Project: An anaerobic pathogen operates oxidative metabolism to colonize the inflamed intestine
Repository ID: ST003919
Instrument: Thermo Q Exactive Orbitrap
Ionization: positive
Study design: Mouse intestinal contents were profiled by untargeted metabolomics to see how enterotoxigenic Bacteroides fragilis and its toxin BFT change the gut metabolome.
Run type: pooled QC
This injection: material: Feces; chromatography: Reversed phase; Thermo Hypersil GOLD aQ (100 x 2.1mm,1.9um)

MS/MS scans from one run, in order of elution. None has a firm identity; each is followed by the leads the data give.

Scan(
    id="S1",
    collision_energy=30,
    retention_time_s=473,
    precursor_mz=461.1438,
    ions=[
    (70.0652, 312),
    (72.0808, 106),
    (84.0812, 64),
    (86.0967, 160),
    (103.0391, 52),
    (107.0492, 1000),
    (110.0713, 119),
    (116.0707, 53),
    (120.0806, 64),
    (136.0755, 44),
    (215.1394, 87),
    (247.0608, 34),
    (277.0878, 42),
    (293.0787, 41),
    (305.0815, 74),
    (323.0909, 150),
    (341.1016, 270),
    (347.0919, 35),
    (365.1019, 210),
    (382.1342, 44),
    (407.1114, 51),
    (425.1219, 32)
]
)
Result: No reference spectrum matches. No formula scored well. Low-mass fragments fit 120.0806 C8H10N+, 116.0707 C5H10NO2+, 110.0713 C5H8N3+, 107.0492 C7H7O+, 103.0391 C4H7O3+, 86.0967 C5H12N+, 84.0812 C5H10N+, 72.0808 C4H10N+, 70.0652 C4H8N+. Often a marker: 86.0967 (leucine or isoleucine immonium), 70.0652 (proline immonium); isomers are possible.

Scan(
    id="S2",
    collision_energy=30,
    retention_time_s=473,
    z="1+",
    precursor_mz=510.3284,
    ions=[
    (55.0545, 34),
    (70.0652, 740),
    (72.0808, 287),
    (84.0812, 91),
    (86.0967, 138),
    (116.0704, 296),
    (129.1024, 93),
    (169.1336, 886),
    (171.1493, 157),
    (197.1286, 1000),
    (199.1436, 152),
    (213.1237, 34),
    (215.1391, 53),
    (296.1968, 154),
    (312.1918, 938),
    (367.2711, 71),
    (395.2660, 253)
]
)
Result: Likely CC(C)C(N)C(=O)NC(C(=O)N1CCCC1C(=O)NC(C(=O)N1CCCC1C(=O)O)C(C)C)C(C)C or a close isomer (C25H43N5O6, [M+H]+). Likely class: Polypeptides. (p = 0.73).
Ranked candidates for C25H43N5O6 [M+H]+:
  CC(C)C(N)C(=O)NC(C(=O)N1CCCC1C(=O)NC(C(=O)N1CCCC1C(=O)O)C(C)C)C(C)C, p=0.73
  not listed, p=0.27
Fragment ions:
  395.2660: C20H35N4O4+ (C5H9NO2 lost)
  367.2711: C19H35N4O3+ (C6H9NO3 lost)
  312.1918: C15H26N3O4+ (C10H18N2O2 lost)
  296.1968: C15H26N3O3+
  215.1391: C10H19N2O3+
  199.1436: C10H19N2O2+
  197.1286: C10H17N2O2+
  171.1493: C9H19N2O+
  169.1336: C9H17N2O+
  129.1024: C6H13N2O+
  116.0704: C5H10NO2+
  86.0967: C5H12N+
  84.0812: C5H10N+
  72.0808: C4H10N+
  70.0652: C4H8N+

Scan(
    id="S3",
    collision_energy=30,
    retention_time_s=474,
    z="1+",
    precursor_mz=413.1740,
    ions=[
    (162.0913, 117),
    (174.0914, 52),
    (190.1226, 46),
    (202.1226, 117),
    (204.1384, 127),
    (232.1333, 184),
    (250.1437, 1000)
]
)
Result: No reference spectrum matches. Candidate ion formulas, none certain: C19H29N2O6S+, score 0.68; C22H26ClN4O2+, score 0.32. If right, neutral C19H28N2O6S, [M+H]+. Assuming C19H29N2O6S+: fragments: 250.1437 C14H20NO3+, 232.1333 C14H18NO2+, 204.1384 C13H18NO+, 202.1226 C13H16NO+, 190.1226 C12H16NO+, 174.0914 C11H12NO+, 162.0913 C10H12NO+.

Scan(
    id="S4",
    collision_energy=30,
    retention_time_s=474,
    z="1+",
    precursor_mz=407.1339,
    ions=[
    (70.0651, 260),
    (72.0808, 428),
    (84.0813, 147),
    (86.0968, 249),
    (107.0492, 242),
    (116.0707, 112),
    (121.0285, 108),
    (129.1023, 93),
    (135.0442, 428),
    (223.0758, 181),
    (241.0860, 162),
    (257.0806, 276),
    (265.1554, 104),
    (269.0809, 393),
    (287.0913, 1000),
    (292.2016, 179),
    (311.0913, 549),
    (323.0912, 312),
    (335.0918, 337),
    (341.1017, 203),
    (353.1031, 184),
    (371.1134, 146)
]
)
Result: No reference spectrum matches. No formula scored well. Neutral losses: 2 H2O to 371.1134, 3 H2O to 353.1031. Low-mass fragments fit 129.1023 C6H13N2O+, 116.0707 C5H10NO2+, 107.0492 C7H7O+, 86.0968 C5H12N+, 84.0813 C5H10N+, 72.0808 C4H10N+, 70.0651 C4H8N+. Often a marker: 86.0968 (leucine or isoleucine immonium), 70.0651 (proline immonium); isomers are possible.

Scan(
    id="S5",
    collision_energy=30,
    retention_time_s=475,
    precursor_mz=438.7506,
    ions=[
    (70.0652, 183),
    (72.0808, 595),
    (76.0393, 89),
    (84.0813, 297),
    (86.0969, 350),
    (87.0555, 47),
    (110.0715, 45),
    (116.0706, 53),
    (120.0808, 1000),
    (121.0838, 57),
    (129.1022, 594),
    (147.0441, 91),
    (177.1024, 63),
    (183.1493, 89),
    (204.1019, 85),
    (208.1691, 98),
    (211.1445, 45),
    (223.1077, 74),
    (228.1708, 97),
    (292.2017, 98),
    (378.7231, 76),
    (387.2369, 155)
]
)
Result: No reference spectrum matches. No formula scored well. Low-mass fragments fit 129.1022 C6H13N2O+, 120.0808 C8H10N+, 116.0706 C5H10NO2+, 86.0969 C5H12N+, 84.0813 C5H10N+, 76.0393 C2H6NO2+, 72.0808 C4H10N+, 70.0652 C4H8N+. Often a marker: 120.0808 (phenylalanine immonium), 86.0969 (leucine or isoleucine immonium), 84.0813 (lysine or pipecolate immonium); isomers are possible.

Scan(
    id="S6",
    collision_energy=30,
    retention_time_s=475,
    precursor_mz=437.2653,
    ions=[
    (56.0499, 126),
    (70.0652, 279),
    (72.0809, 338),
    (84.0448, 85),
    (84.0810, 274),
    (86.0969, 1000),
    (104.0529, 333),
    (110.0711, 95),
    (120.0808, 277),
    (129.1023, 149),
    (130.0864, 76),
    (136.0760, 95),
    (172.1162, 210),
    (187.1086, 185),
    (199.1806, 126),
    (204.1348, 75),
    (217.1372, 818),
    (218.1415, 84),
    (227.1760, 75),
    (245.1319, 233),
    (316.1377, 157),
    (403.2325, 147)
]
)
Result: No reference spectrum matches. No formula scored well. Low-mass fragments fit 136.0760 C8H10NO+, 130.0864 C6H12NO2+, 129.1023 C6H13N2O+, 120.0808 C8H10N+, 110.0711 C5H8N3+, 86.0969 C5H12N+, 84.0810 C5H10N+, 84.0448 C4H6NO+, 72.0809 C4H10N+, 70.0652 C4H8N+, 56.0499 C3H6N+. Often a marker: 120.0808 (phenylalanine immonium), 86.0969 (leucine or isoleucine immonium), 84.0810 (lysine or pipecolate immonium); isomers are possible.

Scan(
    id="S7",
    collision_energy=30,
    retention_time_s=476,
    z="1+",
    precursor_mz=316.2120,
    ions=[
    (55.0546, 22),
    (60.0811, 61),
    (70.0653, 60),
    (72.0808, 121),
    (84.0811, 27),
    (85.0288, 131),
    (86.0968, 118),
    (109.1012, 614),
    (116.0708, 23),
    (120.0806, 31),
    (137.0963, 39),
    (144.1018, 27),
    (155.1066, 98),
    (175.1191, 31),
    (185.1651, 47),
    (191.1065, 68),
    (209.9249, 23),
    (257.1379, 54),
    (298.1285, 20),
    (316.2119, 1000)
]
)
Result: Tentatively the lipid CAR 9:1;O (C16H29NO5, [M+H]+). (p = 0.59).
Fragment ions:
  316.2119: C16H30NO5+ precursor
  257.1379: C13H21O5+ (C3H9N lost)
  155.1066: C9H15O2+ (C7H15NO3 lost)
  144.1018: C7H14NO2+ (C9H16O3 lost)
  137.0963: C9H13O+ (C7H17NO4 lost)
  120.0806: C8H10N+ (C8H20O5 lost)
  109.1012: C8H13+
  86.0968: C5H12N+
  85.0288: C4H5O2+
  84.0811: C5H10N+
  72.0808: C4H10N+
  70.0653: C4H8N+
  60.0811: C3H10N+

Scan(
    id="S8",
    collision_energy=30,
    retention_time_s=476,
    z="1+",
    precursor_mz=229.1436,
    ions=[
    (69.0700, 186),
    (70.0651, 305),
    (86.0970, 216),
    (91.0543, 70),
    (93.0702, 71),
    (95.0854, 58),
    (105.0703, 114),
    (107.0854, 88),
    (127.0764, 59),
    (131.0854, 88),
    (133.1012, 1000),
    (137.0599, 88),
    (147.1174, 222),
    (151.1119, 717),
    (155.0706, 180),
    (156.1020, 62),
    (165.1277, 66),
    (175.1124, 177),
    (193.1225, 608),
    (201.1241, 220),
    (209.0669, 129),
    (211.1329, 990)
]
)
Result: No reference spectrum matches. No formula scored well. Neutral losses: H2O to 211.1329, 2 H2O to 193.1225, 3 H2O to 175.1124. Low-mass fragments fit 165.1277 C11H17O+, 156.1020 C8H14NO2+, 155.0706 C8H11O3+, 151.1119 C10H15O+, 107.0854 C8H11+, 95.0854 C7H11+, 93.0702 C7H9+, 86.0970 C5H12N+, 70.0651 C4H8N+, 69.0700 C5H9+. Often a marker: 86.0970 (leucine or isoleucine immonium), 70.0651 (proline immonium); isomers are possible.

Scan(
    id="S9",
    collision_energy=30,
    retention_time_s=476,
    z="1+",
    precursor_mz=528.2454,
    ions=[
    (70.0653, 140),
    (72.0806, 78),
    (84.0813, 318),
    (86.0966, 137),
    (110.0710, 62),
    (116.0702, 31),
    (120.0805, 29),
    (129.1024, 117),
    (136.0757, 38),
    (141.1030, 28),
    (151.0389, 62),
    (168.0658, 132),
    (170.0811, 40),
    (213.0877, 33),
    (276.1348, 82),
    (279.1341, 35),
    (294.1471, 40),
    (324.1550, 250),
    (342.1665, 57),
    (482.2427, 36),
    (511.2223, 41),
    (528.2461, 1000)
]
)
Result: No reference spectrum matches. Candidate ion formulas, none certain: C26H34N5O7+, score 0.60. If right, neutral C26H33N5O7, [M+H]+. Assuming C26H34N5O7+: fragment formulas: 342.1665 C15H24N3O6+, 324.1550 C15H22N3O5+, 279.1341 C14H19N2O4+, 276.1348 C14H18N3O3+, 213.0877 C9H13N2O4+, 170.0811 C8H12NO3+, 168.0658 C8H10NO3+, 151.0389 C8H7O3+, 141.1030 C7H13N2O+, 136.0757 C8H10NO+, 129.1024 C6H13N2O+, 120.0805 C8H10N+, 116.0702 C5H10NO2+, 110.0710 C5H8N3+, 86.0966 C5H12N+, 84.0813 C5H10N+, 72.0806 C4H10N+, 70.0653 C4H8N+.

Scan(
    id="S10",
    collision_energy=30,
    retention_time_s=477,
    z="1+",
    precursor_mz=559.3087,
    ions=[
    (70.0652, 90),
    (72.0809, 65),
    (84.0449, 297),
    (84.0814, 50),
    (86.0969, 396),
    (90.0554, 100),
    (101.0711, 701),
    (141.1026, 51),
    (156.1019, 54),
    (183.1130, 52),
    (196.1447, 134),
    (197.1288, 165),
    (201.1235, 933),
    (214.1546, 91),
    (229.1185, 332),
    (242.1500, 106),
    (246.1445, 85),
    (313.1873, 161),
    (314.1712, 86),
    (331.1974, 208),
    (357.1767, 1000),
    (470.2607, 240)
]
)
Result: Likely formula C24H42N6O9 ([M+H]+, ion C24H43N6O9+). (p = 0.81).
Ranked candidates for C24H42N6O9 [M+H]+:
  CC(C)CC(NC(=O)C(N)CC(=O)O)C(=O)NC(CCC(N)=O)C(=O)NC(CC(C)C)C(=O)NC(C)C(=O)O (in silico), p=0.10
  not listed, p=0.90
Fragment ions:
  470.2607: C21H36N5O7+ (C3H7NO2 lost)
  357.1767: C15H25N4O6+
  331.1974: C14H27N4O5+
  314.1712: C14H24N3O5+
  313.1873: C14H25N4O4+
  246.1445: C10H20N3O4+
  242.1500: C11H20N3O3+
  229.1185: C10H17N2O4+
  214.1546: C10H20N3O2+
  201.1235: C9H17N2O3+
  197.1288: C10H17N2O2+
  196.1447: C10H18N3O+
  183.1130: C9H15N2O2+
  156.1019: C8H14NO2+
  141.1026: C7H13N2O+
  101.0711: C4H9N2O+
  90.0554: C3H8NO2+
  86.0969: C5H12N+
  84.0814: C5H10N+
  84.0449: C4H6NO+
  72.0809: C4H10N+
  70.0652: C4H8N+

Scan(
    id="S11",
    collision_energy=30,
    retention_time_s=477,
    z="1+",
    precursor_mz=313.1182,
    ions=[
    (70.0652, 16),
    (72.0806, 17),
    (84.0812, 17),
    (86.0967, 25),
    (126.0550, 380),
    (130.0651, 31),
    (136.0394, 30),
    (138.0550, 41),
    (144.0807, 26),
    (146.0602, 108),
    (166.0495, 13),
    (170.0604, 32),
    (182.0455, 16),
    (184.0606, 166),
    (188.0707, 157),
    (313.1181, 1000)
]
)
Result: [M+H]+ of C17H16N2O4; best candidate, uncertain: Calipyridone C, Cc1cc(O)cc(=O)n1C(Cc1c[nH]c2ccccc12)C(=O)O. (p = 0.50).
Ranked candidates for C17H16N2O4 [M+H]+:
  Calipyridone C, Cc1cc(O)cc(=O)n1C(Cc1c[nH]c2ccccc12)C(=O)O, p=0.50
  2-(2,6-dihydroxyanilino)-3-(1H-indol-3-yl)propanoic acid, O=C(O)C(Cc1c[nH]c2ccccc12)Nc1c(O)cccc1O, p=0.03
  not listed, p=0.47
Fragment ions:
  313.1181: C17H17N2O4+ precursor
  188.0707: C11H10NO2+ (C6H7NO2 lost)
  184.0606: C8H10NO4+ (C9H7N lost)
  182.0455: C8H8NO4+ (C9H9N lost)
  170.0604: C11H8NO+ (C6H9NO3 lost)
  146.0602: C9H8NO+ (C8H9NO3 lost)
  144.0807: C10H10N+ (C7H7NO4 lost)
  138.0550: C7H8NO2+ (C10H9NO2 lost)
  136.0394: C7H6NO2+ (C10H11NO2 lost)
  130.0651: C9H8N+ (C8H9NO4 lost)
  126.0550: C6H8NO2+ (C11H9NO2 lost)
  84.0812: C5H10N+
  72.0806: C4H10N+
  70.0652: C4H8N+

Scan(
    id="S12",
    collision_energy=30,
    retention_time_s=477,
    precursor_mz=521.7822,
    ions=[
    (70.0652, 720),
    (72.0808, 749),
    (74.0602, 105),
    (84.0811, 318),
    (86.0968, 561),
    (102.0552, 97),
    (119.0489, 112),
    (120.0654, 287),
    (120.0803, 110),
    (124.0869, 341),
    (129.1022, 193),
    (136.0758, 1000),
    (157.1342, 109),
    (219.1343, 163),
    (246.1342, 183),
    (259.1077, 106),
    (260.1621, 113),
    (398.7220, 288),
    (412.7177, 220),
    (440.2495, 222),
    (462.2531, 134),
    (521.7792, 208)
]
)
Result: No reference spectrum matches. No formula scored well. Low-mass fragments fit 136.0758 C8H10NO+, 129.1022 C6H13N2O+, 124.0869 C6H10N3+, 120.0654 C4H10NO3+, 119.0489 C8H7O+, 102.0552 C4H8NO2+, 86.0968 C5H12N+, 84.0811 C5H10N+, 74.0602 C3H8NO+, 72.0808 C4H10N+, 70.0652 C4H8N+. Often a marker: 136.0758 (tyrosine immonium), 86.0968 (leucine or isoleucine immonium), 84.0811 (lysine or pipecolate immonium); isomers are possible. The spectrum may be mixed.

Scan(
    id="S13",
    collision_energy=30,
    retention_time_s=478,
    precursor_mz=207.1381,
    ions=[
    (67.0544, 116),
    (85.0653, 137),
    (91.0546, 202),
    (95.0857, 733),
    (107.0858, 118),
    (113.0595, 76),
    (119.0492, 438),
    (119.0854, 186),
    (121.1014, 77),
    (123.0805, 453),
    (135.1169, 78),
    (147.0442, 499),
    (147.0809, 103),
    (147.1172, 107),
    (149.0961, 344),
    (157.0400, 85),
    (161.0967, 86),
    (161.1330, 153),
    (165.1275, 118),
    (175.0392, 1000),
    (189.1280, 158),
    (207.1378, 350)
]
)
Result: Composition C13H19O2+; not identified further. (p = 0.92).
Fragment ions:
  207.1378: C13H19O2+ precursor
  189.1280: C13H17O+ (H2O lost)
  165.1275: C11H17O+ (C2H2O lost)
  161.1330: C12H17+ (CH2O2 lost)
  161.0967: C11H13O+ (C2H6O lost)
  149.0961: C10H13O+ (C3H6O lost)
  147.1172: C11H15+ (C2H4O2 lost)
  147.0809: C10H11O+ (C3H8O lost)
  135.1169: C10H15+ (C3H4O2 lost)
  123.0805: C8H11O+ (C5H8O lost)
  121.1014: C9H13+ (C4H6O2 lost)
  119.0854: C9H11+ (C4H8O2 lost)
  119.0492: C8H7O+ (C5H12O lost)
  113.0595: C6H9O2+ (C7H10 lost)
  107.0858: C8H11+ (C5H8O2 lost)
  95.0857: C7H11+ (C6H8O2 lost)
  91.0546: C7H7+ (C6H12O2 lost)
  85.0653: C5H9O+ (C8H10O lost)
  67.0544: C5H7+ (C8H12O2 lost)

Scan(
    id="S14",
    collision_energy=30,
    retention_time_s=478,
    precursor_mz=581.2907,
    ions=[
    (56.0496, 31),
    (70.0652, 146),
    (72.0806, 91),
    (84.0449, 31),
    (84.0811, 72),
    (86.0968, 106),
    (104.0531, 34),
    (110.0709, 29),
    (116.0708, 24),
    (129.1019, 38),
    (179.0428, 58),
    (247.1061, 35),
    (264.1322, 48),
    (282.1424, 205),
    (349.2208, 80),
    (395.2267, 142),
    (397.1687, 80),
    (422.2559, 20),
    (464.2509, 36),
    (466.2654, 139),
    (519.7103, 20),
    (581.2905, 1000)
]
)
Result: Best ion formula, uncertain: C24H42N6NaO9+. (p = 0.65).
Fragment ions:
  581.2905: C24H42N6NaO9+ precursor
  464.2509: C22H34N5O6+ (C2H8NNaO3 lost)
  349.2208: C16H30N4NaO3+
  282.1424: C11H21N3NaO4+
  264.1322: C11H19N3NaO3+
  247.1061: C11H16N2NaO3+
  179.0428: C6H8N2NaO3+
  129.1019: C6H13N2O+
  116.0708: C5H10NO2+
  110.0709: C5H8N3+
  86.0968: C5H12N+
  84.0811: C5H10N+
  84.0449: C4H6NO+
  72.0806: C4H10N+
  70.0652: C4H8N+
  56.0496: C3H6N+

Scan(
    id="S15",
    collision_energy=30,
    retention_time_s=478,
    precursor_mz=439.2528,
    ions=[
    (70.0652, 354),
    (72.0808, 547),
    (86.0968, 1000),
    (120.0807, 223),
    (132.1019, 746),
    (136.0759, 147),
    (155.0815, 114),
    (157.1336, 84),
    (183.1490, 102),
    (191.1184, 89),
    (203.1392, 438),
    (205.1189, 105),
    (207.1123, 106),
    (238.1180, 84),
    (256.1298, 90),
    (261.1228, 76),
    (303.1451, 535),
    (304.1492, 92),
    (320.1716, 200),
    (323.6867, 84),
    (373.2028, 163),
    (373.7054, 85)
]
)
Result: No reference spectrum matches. No formula scored well. Low-mass fragments fit 157.1336 C8H17N2O+, 155.0815 C7H11N2O2+, 136.0759 C8H10NO+, 132.1019 C6H14NO2+, 120.0807 C8H10N+, 86.0968 C5H12N+, 72.0808 C4H10N+, 70.0652 C4H8N+. Often a marker: 120.0807 (phenylalanine immonium), 86.0968 (leucine or isoleucine immonium), 70.0652 (proline immonium); isomers are possible. The spectrum may be mixed.

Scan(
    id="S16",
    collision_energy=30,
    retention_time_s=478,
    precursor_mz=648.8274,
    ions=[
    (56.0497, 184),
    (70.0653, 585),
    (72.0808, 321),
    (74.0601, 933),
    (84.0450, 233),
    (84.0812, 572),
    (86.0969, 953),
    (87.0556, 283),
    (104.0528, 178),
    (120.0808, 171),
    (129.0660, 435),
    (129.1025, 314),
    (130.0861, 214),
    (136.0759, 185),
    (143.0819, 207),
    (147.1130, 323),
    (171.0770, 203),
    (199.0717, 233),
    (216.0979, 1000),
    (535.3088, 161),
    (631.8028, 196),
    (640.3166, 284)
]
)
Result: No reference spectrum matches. No formula scored well. Low-mass fragments fit 171.0770 C7H11N2O3+, 147.1130 C6H15N2O2+, 143.0819 C6H11N2O2+, 136.0759 C8H10NO+, 130.0861 C6H12NO2+, 129.1025 C6H13N2O+, 129.0660 C5H9N2O2+, 120.0808 C8H10N+, 87.0556 C3H7N2O+, 86.0969 C5H12N+, 84.0812 C5H10N+, 74.0601 C3H8NO+, 72.0808 C4H10N+, 70.0653 C4H8N+, 56.0497 C3H6N+. Often a marker: 136.0759 (tyrosine immonium), 120.0808 (phenylalanine immonium), 86.0969 (leucine or isoleucine immonium); isomers are possible. The spectrum may be mixed.

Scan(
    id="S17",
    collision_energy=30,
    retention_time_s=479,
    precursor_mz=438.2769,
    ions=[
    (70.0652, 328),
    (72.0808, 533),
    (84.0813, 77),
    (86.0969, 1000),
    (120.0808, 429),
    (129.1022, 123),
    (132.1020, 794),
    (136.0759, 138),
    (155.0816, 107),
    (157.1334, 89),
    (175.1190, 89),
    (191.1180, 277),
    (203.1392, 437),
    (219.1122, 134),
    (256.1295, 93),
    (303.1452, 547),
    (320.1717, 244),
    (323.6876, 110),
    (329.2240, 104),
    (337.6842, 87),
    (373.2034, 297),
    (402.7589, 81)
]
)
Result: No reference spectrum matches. No formula scored well. Low-mass fragments fit 157.1334 C8H17N2O+, 155.0816 C7H11N2O2+, 136.0759 C8H10NO+, 132.1020 C6H14NO2+, 129.1022 C6H13N2O+, 120.0808 C8H10N+, 86.0969 C5H12N+, 84.0813 C5H10N+, 72.0808 C4H10N+, 70.0652 C4H8N+. Often a marker: 120.0808 (phenylalanine immonium), 86.0969 (leucine or isoleucine immonium), 70.0652 (proline immonium); isomers are possible. The spectrum may be mixed.

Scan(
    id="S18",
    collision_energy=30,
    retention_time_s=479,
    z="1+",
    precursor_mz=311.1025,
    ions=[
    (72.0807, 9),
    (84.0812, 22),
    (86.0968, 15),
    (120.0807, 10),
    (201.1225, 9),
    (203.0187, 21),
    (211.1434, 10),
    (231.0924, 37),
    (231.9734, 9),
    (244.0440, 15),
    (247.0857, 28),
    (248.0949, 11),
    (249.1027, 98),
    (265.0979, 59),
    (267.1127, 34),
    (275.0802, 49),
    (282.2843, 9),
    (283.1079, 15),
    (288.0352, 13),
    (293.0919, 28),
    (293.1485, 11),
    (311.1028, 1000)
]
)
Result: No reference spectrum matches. No formula scored well. Neutral losses: H2O to 293.0919, CO2 to 267.1127, CH2O2 to 265.0979, CH2O2 + H2O to 247.0857. Low-mass fragments fit 120.0807 C8H10N+, 86.0968 C5H12N+, 84.0812 C5H10N+, 72.0807 C4H10N+. Often a marker: 86.0968 (leucine or isoleucine immonium), 84.0812 (lysine or pipecolate immonium); isomers are possible.

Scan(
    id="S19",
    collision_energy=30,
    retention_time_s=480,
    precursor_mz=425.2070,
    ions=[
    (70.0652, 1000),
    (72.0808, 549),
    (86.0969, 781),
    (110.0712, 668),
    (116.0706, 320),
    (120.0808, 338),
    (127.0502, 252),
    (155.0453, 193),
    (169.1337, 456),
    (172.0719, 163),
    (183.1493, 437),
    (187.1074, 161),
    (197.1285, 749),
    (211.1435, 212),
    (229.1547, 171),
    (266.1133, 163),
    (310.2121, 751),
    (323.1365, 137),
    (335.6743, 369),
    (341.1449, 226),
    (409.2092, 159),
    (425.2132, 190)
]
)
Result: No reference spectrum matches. No formula scored well. Low-mass fragments fit 172.0719 C6H10N3O3+, 169.1337 C9H17N2O+, 155.0453 C6H7N2O3+, 127.0502 C5H7N2O2+, 120.0808 C8H10N+, 116.0706 C5H10NO2+, 110.0712 C5H8N3+, 86.0969 C5H12N+, 72.0808 C4H10N+, 70.0652 C4H8N+. Often a marker: 120.0808 (phenylalanine immonium), 110.0712 (histidine immonium), 86.0969 (leucine or isoleucine immonium); isomers are possible. The spectrum may be mixed.

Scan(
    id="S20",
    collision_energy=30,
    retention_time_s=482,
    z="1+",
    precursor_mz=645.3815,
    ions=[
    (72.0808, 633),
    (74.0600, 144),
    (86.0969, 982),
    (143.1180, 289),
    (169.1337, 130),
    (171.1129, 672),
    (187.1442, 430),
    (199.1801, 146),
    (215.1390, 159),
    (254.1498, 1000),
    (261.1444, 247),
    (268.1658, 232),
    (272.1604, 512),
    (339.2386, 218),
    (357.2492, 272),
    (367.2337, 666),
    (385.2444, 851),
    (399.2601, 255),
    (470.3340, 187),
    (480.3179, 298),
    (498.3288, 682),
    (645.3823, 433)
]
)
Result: Likely formula C29H52N6O10 ([M+H]+, ion C29H53N6O10+). (p = 0.75).
Fragment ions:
  645.3823: C29H53N6O10+ precursor
  357.2492: C17H33N4O4+
  272.1604: C12H22N3O4+
  268.1658: C13H22N3O3+
  261.1444: C11H21N2O5+
  254.1498: C12H20N3O3+
  215.1390: C10H19N2O3+
  199.1801: C11H23N2O+
  187.1442: C9H19N2O2+
  171.1129: C8H15N2O2+
  169.1337: C9H17N2O+
  143.1180: C7H15N2O+
  86.0969: C5H12N+
  74.0600: C3H8NO+
  72.0808: C4H10N+

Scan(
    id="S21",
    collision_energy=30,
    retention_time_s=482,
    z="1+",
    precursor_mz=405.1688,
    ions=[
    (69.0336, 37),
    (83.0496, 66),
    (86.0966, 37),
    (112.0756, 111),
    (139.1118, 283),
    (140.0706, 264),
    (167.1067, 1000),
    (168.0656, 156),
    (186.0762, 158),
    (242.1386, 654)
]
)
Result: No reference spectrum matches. Candidate ion formulas, none certain: C17H29N2O7S+, score 0.58. If right, neutral C17H28N2O7S, [M+H]+. Assuming C17H29N2O7S+: fragments: 242.1386 C12H20NO4+, 186.0762 C8H12NO4+, 168.0656 C8H10NO3+, 167.1067 C10H15O2+, 140.0706 C7H10NO2+, 139.1118 C9H15O+, 112.0756 C6H10NO+, 83.0496 C5H7O+.

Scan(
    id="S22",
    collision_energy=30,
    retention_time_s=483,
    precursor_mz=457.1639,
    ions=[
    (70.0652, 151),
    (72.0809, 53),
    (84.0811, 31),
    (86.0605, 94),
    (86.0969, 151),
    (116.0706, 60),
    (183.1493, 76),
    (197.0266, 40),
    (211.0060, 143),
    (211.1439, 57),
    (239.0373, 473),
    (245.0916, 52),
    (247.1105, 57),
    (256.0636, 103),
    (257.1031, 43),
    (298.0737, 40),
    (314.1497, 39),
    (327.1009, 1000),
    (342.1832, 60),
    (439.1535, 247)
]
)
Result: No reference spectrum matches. Candidate ion formulas, none certain: C20H29N2O8S+, score 0.37; C23H26ClN4O4+, score 0.16. Neutral losses: H2O to 439.1535. Low-mass fragments fit 116.0706 C5H10NO2+, 86.0969 C5H12N+, 86.0605 C4H8NO+, 72.0809 C4H10N+, 70.0652 C4H8N+. Often a marker: 86.0969 (leucine or isoleucine immonium), 70.0652 (proline immonium); isomers are possible.
